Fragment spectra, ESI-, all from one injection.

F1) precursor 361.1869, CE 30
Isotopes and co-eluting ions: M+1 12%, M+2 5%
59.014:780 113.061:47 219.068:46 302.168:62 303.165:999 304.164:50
Tentative composition C17H29O8-. This ion alone may not settle the call. Much of the strong signal is not assigned to this ion. It comes off at 2.8 min.

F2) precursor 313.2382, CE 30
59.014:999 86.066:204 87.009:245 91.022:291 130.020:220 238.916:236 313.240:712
Formula candidates: C18H33O4- (43% of fragment height). The spectrum may be mixed. It comes off at 2.8 min.

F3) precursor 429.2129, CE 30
59.014:999[C2H3O2-] 61.057:208 87.009:317[C3H3O3-] 127.041:222 377.425:249
Tentative composition C21H33O9-. This scan alone may not settle the call. The spectrum may be mixed. It comes off at 2.8 min.

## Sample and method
Species: Caenorhabditis elegans
Mass spectrometer: Thermo Orbitrap ID-X Tribrid
Preparation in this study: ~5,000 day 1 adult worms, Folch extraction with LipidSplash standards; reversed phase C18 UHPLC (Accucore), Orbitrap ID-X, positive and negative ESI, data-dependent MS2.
Material: whole worms (day 1 adults)
Method: negative mode lipidomics, C18
Genotype: wild type
Medium: NGM plates with OP50, 51 mM NaCl
Time: day 1 adult
Title: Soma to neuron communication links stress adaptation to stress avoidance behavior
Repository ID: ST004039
